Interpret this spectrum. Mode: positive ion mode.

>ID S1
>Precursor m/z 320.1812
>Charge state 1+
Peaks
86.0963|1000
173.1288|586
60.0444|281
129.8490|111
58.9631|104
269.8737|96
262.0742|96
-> Fragments: 173.1288 C8H17N2O2+, 86.0963 C5H12N+, 60.0444 C2H6NO+. Best ion formula, uncertain: C13H26N3O6+. Eluted at 8.0 min. CE 50.
Possible structures for C13H25N3O6 [M+H]+ (probability): Ser-Ile-Thr, CCC(C)C(NC(=O)C(N)CO)C(=O)NC(C(=O)O)C(C)O 8%; Ser-Leu-Thr, CC(C)CC(NC(=O)C(N)CO)C(=O)NC(C(=O)O)C(C)O 7%; not listed 85%

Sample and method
MS platform: Thermo Orbitrap Exploris 240
Run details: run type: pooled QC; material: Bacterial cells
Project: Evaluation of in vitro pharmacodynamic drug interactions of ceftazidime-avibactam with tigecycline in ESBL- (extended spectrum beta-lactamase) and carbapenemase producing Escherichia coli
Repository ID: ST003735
